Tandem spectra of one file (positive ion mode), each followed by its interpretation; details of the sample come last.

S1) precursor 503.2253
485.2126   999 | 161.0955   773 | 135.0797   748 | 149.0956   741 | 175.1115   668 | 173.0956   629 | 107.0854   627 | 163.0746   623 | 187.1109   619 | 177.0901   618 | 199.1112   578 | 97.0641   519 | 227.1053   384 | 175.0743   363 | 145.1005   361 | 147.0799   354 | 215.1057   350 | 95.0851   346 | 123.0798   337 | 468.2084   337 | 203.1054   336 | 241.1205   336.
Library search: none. No confident formula. Fragments with one fitting formula: 149.0956 C10H13O+, 145.1005 C11H13+, 135.0797 C9H11O+, 123.0798 C8H11O+, 107.0854 C8H11+, 95.0851 C7H11+. tR 6.6 min.

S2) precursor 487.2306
469.2247   999 | 107.0850   836 C8H11+ | 169.1001   692 C13H13+ | 423.2175   531 | 170.1038   516 | 405.2038   497 C26H29O4+ (CH6O4 lost) | 111.0800   496 C7H11O+ | 451.2102   491 C27H31O6+ (2 H2O lost) | 133.1007   482 C10H13+ | 123.0800   466 C8H11O+ | 377.2101   464 C25H29O3+ | 119.0850   447 C9H11+ | 187.1113   435 C13H15O+ | 135.0800   432 C9H11O+ | 121.1007   424 C9H13+ | 185.0958   420 C13H13O+ | 173.0955   416 C12H13O+ | 161.0958   412 C11H13O+ | 379.2248   397 C25H31O3+ | 189.0900   393 C12H13O2+ | 149.0960   381 C10H13O+ | 147.0797   380 C10H11O+.
Ion formula probably C27H35O8+. Confidence 0.57. tR 6.7 min.

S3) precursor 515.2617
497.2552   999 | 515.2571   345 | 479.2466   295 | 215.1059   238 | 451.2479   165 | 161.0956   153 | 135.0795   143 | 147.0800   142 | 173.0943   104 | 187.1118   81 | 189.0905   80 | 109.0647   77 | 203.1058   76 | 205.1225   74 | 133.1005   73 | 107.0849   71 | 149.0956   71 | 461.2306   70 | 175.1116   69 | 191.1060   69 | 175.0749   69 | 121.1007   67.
Ion formula probably C29H39O8+. tR 6.7 min.

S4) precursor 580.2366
545.1981   999 C28H33O11+ (H2O + NH3 lost) | 483.1985   365 C27H31O8+ (CH7NO4 lost) | 411.1790   245 C24H27O6+ | 473.1792   135 C25H29O9+ | 121.1007   126 C9H13+ | 527.1934   125 | 461.1770   119 C24H29O9+ | 365.1728   95 C23H25O4+ | 399.1782   92 C23H27O6+ | 157.1008   89 C12H13+ | 261.1117   86 C15H17O4+ | 165.0908   84 C10H13O2+ | 263.0900   80 C14H15O5+ | 201.0902   76 C13H13O2+ | 135.0797   75 C9H11O+ | 353.1733   70 C22H25O4+ | 215.1057   68 C14H15O2+ | 189.0897   67 C12H13O2+ | 107.0851   58 C8H11+ | 261.0739   57 C14H13O5+ | 367.1895   57 C23H27O4+ | 219.1004   38.
Ion formula probably C28H38NO12+. Confidence 0.86. tR 6.8 min.

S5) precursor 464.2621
135.1162   999 C10H15+ | 179.1058   890 C11H15O2+ | 233.1161   510 C14H17O3+ | 429.2329   495 | 383.2218   328 C24H31O4+ (CH7NO3 lost) | 151.1113   268 C10H15O+ | 411.2200   262 | 197.1161   254 C11H17O3+ | 365.2106   177 C24H29O3+ (CH9NO4 lost) | 215.1060   172 C14H15O2+ | 205.1218   154 C13H17O2+ | 123.1163   154 C9H15+ | 123.0798   138 C8H11O+ | 107.0852   127 C8H11+ | 341.2106   125 C22H29O3+ | 133.1003   102 C10H13+ | 464.2600   89 C25H38NO7+ precursor | 401.1934   89 C23H29O6+ (C2H9NO lost) | 177.0904   86 C11H13O2+ | 393.2049   83 C25H29O4+ (H9NO3 lost) | 161.0954   82 C11H13O+ | 369.1683   80 C22H25O5+ (C3H13NO2 lost).
Ion formula probably C25H38NO7+. Confidence 0.78. tR 6.8 min.

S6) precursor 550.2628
515.2279   999 | 201.0905   324 C13H13O2+ | 177.0904   304 C11H13O2+ | 133.1007   294 C10H13+ | 173.0955   269 C12H13O+ | 487.2293   250 C27H35O8+ (CH5NO2 lost) | 159.1163   241 C12H15+ | 203.1057   234 C13H15O2+ | 135.0799   225 C9H11O+ | 191.1064   220 C12H15O2+ | 161.0953   220 C11H13O+ | 231.1004   218 C14H15O3+ | 121.0644   202 C8H9O+ | 175.1118   201 C12H15O+ | 425.1941   200 C25H29O6+ | 233.1165   190 C14H17O3+ | 123.0798   190 C8H11O+ | 469.2307   139 C23H35NO9+• | 219.1006   123 C13H15O3+ | 119.0852   122 C9H11+ | 217.0860   120 C13H13O3+ | 187.1113   117 C13H15O+.
Ion formula probably C28H40NO10+. Confidence 0.71. tR 6.9 min.

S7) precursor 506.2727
453.2295   999 | 407.2229   412 | 393.2066   349 | 365.2097   290 C24H29O3+ | 347.1989   272 C24H27O2+ | 471.1866   268 | 435.2185   248 | 425.2396   233 C22H35NO7+• | 471.2395   228 | 389.2101   225 C26H29O3+ | 233.1154   217 C14H17O3+ | 411.2152   177 C25H31O5+ (C2H9NO3 lost) | 205.1218   168 C13H17O2+ | 489.2077   168 | 133.1005   167 C10H13+ | 161.0959   163 C11H13O+ | 361.2143   162 C25H29O2+ | 109.0646   147 C7H9O+ | 489.2519   138 | 175.1110   136 C12H15O+ | 215.1062   135 C14H15O2+ | 107.0850   133 C8H11+.
Ion formula probably C27H40NO8+. Confidence 0.87. tR 7.2 min.

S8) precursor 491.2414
213.1266   999 C15H17O+ | 473.2305   708 C30H33O5+ (H2O lost) | 491.2441   145 C30H35O6+ precursor | 229.1221   135 C15H17O2+ | 173.0954   108 C12H13O+ | 185.1313   106 C14H17+ | 198.1033   89 | 170.1082   79 | 145.1008   73 C11H13+ | 171.1163   66 C13H15+ | 109.0644   61 C7H9O+ | 107.0849   60 C8H11+ | 123.0801   59 C8H11O+ | 119.0851   59 C9H11+ | 121.1008   58 C9H13+ | 175.1107   56 C12H15O+ | 189.0906   53 C12H13O2+ | 231.1371   52 C15H19O2+ | 157.1008   49 C12H13+ | 95.0849   35 | 172.0880   34 | 143.0850   33.
Ion formula probably C30H35O6+. Confidence 0.81. tR 7.2 min.

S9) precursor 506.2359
471.1950   999 | 163.0747   313 C10H11O2+ | 107.0850   304 C8H11+ | 161.0955   303 C11H13O+ | 425.1921   301 | 453.2289   295 | 135.0798   285 C9H11O+ | 397.1986   280 C24H29O5+ | 123.0798   277 C8H11O+ | 121.1005   262 C9H13+ | 411.1787   248 C24H27O6+ (C2H9NO3 lost) | 443.2023   241 | 177.0901   240 C11H13O2+ | 147.0808   239 C10H11O+ | 187.1116   238 C13H15O+ | 173.0956   233 C12H13O+ | 489.2065   144 | 175.1115   144 C12H15O+ | 151.0748   142 C9H11O2+ | 323.1624   137 C21H23O3+ | 119.0853   136 C9H11+ | 97.0645   135 C6H9O+.
Ion formula probably C26H36NO9+. Confidence 0.58. tR 7.2 min.

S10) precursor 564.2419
529.2026   999 C28H33O10+ (H2O + NH3 lost) | 457.1830   310 C25H29O8+ | 445.1835   253 C24H29O8+ | 121.1005   117 C9H13+ | 133.1006   107 C10H13+ | 161.0958   99 C11H13O+ | 219.1011   93 C13H15O3+ | 205.0855   87 C12H13O3+ | 547.2173   81 C28H35O11+ (NH3 lost) | 501.2104   79 C27H33O9+ (CH5NO2 lost) | 107.0852   79 C8H11+ | 191.1062   74 C12H15O2+ | 173.0951   73 C12H13O+ | 201.0904   69 C13H13O2+ | 411.1800   69 C24H27O6+ | 109.1007   68 C8H13+ | 109.0642   66 C7H9O+ | 483.1972   66 C27H31O8+ (CH7NO3 lost) | 145.1005   65 C11H13+ | 185.0953   56 C13H13O+ | 199.1108   53 C14H15O+ | 147.1162   37.
C28H38NO11+; most likely C28H34O11 as [M+NH4]+. No structure assigned. Confidence 0.73. tR 7.3 min.
Candidates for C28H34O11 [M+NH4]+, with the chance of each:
  CC12CC3OC(=O)C1COC14OC5(C2C1=O)C(O)(CCC1C4CC(O)C2(O)CCCC(=O)C12C)C(=O)OC35C: 0.10
  CC1C(=O)OC2CC1(C)C1C(=O)C3(O)OC14C(O)(CCC1C3CC(O)C3(O)CC=CC(=O)C13C)C(=O)OC24C: 0.05
  CC1C(=O)OC2CC1(C)C1C(=O)C3(O)OC14C(O)(CCC1C3C(O)CC3(O)CC=CC(=O)C13C)C(=O)OC24C: 0.03
  none of these: 0.82

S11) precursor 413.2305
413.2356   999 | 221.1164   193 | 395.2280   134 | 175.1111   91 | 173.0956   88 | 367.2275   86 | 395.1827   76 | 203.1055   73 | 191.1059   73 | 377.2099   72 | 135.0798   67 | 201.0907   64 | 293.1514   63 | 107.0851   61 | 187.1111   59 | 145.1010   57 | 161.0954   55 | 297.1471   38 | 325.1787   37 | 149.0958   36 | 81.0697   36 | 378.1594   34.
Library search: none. No confident formula. Mass differences fit 2 H2O to 377.2099. Fragments with one fitting formula: 149.0958 C10H13O+, 145.1010 C11H13+, 135.0798 C9H11O+, 107.0851 C8H11+, 81.0697 C6H9+. tR 7.6 min.

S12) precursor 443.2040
443.2056   999 C25H31O7+ precursor | 425.2322   200 | 425.1903   198 | 123.0800   150 C8H11O+ | 109.0642   149 C7H9O+ | 163.0741   88 C10H11O2+ | 121.1005   82 C9H13+ | 107.0853   79 C8H11+ | 173.0952   78 C12H13O+ | 135.0800   75 C9H11O+ | 151.0740   70 C9H11O2+ | 383.2215   67 | 147.1155   67 C11H15+ | 149.0952   64 C10H13O+ | 203.1432   62 C14H19O+ | 365.1723   61 C23H25O4+ (C2H6O3 lost) | 127.0745   61 C7H11O2+ | 175.1112   60 C12H15O+ | 81.0697   60 C6H9+ | 95.0849   60 C7H11+ | 157.1007   59 C12H13+ | 227.1054   58 C15H15O2+.
Ion formula probably C25H31O7+. Confidence 0.57. tR 7.8 min.

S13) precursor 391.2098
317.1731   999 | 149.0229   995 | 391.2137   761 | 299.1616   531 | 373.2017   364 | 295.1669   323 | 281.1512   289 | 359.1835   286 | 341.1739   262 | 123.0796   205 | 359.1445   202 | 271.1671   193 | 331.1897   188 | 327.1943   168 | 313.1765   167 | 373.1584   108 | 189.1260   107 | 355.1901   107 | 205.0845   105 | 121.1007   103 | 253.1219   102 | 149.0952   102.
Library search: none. No confident formula. Mass differences fit CH4O to 359.1835, 2 H2O to 355.1901, C2H4O2 to 331.1897, CH2O2 + H2O to 327.1943. Fragments with one fitting formula: 121.1007 C9H13+. tR 7.9 min.

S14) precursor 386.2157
337.1631   999 C18H25O6+ (CH7NO lost) | 277.1418   276 C16H21O4+ | 217.1212   164 | 259.1314   156 C16H19O3+ | 235.1318   114 C14H19O3+ | 319.1518   68 C18H23O5+ (CH9NO2 lost) | 245.1162   60 | 199.1107   59 C14H15O+ | 157.1005   58 C12H13+ | 185.0953   54 C13H13O+ | 171.1162   52 C13H15+ | 221.1161   49 C13H17O3+ | 231.1369   49 | 241.1215   47 C16H17O2+ | 205.0847   44 C12H13O3+ | 287.1264   44 C17H19O4+ (C2H13NO3 lost) | 301.1420   42 C18H21O4+ (CH11NO3 lost) | 189.0898   40 C12H13O2+ | 227.1054   40 | 159.0795   38 | 189.1263   38 | 291.1590   32.
Ion formula probably C19H32NO7+. Confidence 0.68. tR 8.2 min.

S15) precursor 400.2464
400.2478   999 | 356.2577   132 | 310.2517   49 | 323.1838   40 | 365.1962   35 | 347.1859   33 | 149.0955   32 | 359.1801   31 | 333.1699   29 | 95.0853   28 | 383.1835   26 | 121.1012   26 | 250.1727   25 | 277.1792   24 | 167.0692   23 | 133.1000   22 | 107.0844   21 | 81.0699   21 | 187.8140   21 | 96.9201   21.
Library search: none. No confident formula. Mass differences fit CO2 to 356.2577. Fragments with one fitting formula: 149.0955 C10H13O+, 133.1000 C10H13+, 121.1012 C9H13+, 107.0844 C8H11+, 95.0853 C7H11+, 81.0699 C6H9+. tR 8.5 min.

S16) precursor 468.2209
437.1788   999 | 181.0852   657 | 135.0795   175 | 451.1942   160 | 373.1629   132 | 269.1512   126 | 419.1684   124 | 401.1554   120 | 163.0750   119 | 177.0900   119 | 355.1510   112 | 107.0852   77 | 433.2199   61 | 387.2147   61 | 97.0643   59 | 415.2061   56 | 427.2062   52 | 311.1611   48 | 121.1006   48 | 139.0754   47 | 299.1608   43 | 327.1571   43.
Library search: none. No confident formula. Mass differences fit NH3 to 451.1942, CH5N to 437.1788. Fragments with one fitting formula: 107.0852 C8H11+, 97.0643 C6H9O+. tR 8.7 min.

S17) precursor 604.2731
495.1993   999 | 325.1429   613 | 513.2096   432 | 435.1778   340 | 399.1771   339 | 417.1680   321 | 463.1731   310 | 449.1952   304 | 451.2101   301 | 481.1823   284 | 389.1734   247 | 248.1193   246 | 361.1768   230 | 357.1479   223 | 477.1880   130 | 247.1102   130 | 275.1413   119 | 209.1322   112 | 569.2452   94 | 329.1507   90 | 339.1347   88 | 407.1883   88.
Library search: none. No confident formula. Mass differences fit C3H9NO2 to 513.2096. tR 9.4 min.

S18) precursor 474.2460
413.2312   999 C25H33O5+ (CH3NO2 lost) | 439.2082   212 C26H31O6+ (H2O + NH3 lost) | 340.2031   205 C25H26N+ | 421.1983   204 C26H29O5+ (2 H2O + NH3 lost) | 403.1845   163 | 215.1063   100 C14H15O2+ | 133.1005   99 C10H13+ | 119.0851   91 C9H11+ | 95.0855   85 C7H11+ | 187.1108   77 C13H15O+ | 107.0854   74 C8H11+ | 395.2194   72 C25H31O4+ (CH5NO3 lost) | 375.1953   72 C25H27O3+ (CH9NO4 lost) | 309.1461   71 C20H21O3+ | 109.1004   66 C8H13+ | 231.1009   66 C14H15O3+ | 151.0747   65 C9H11O2+ | 173.0951   65 C12H13O+ | 109.0639   64 C7H9O+ | 111.0807   63 C7H11O+ | 175.1117   62 C12H15O+ | 367.2285   61.
Ion formula probably C26H36NO7+. Confidence 0.54. tR 9.5 min.

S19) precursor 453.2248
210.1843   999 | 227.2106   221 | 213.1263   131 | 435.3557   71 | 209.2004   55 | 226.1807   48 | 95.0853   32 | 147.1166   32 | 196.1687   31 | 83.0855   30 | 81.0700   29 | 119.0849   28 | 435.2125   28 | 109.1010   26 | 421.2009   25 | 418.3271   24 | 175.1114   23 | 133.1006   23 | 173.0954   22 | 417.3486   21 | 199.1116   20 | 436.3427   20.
Ion formula probably C27H33O6+. This ion alone may not settle the call. Some main peaks are unassigned, so the spectrum may be mixed. tR 9.9 min.

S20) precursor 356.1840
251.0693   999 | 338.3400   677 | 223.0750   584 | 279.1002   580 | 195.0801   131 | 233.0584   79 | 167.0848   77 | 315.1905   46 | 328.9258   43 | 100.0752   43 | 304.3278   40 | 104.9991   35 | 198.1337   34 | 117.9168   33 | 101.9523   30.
Ion formula probably C21H26NO4+. Some main peaks are unassigned, so the spectrum may be mixed. tR 10.2 min.

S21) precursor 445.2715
215.1422   999 C15H19O+ | 213.1266   626 C15H17O+ | 445.2741   232 C30H37O3+ precursor | 145.1005   206 C11H13+ | 231.1371   155 C15H19O2+ | 173.0954   152 C12H13O+ | 189.1266   145 C13H17O+ | 427.2640   124 | 187.1474   111 C14H19+ | 187.1108   99 C13H15O+ | 133.1007   97 C10H13+ | 185.1316   96 C14H17+ | 175.1110   83 C12H15O+ | 161.0951   80 C11H13O+ | 430.0913   79 | 95.0850   49 C7H11+ | 157.1007   48 C12H13+ | 197.1314   47 C15H17+ | 171.1158   44 C13H15+ | 119.0851   44 C9H11+ | 185.0951   41 C13H13O+ | 233.1528   41 C15H21O2+.
Ion formula probably C30H37O3+. Confidence 0.84. tR 10.4 min.

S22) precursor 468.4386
228.1950   999 C13H26NO2+ | 175.1475   664 C13H19+ | 95.0852   478 C7H11+ | 193.1578   428 C13H21O+ | 109.1009   366 C8H13+ | 211.1680   248 C13H23O2+ | 83.0854   217 C6H11+ | 81.0698   183 C6H9+ | 133.1007   183 C10H13+ | 97.1009   172 C7H13+ | 151.1478   96 C11H19+ | 111.0800   91 C7H11O+ | 147.1163   90 C11H15+ | 119.0848   89 C9H11+ | 210.1845   78 C13H24NO+ | 229.1789   69 C13H25O3+ | 93.0695   67 C7H9+ | 149.1318   64 C11H17+ | 135.1162   62 C10H15+ | 137.0957   31 | 121.1008   29 | 105.0696   29.
Ion formula probably C29H58NO3+. The call may need more than this one scan. Confidence 0.75. tR 12.0 min.
Candidates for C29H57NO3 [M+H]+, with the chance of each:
  CCCCCCCCCCCCCCCCCC(=O)OCCN1C(C)(C)CC(O)CC1(C)C: 0.35
  none of these: 0.65

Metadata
Source given for the study: environmental samples
MS platform: Q Exactive
Method: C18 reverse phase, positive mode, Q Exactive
Setting: Amazon rain-forest soil
Material: soil dissolved organic matter
Extract: solid phase extraction (PPL), methanol
Data set: Soil DOM
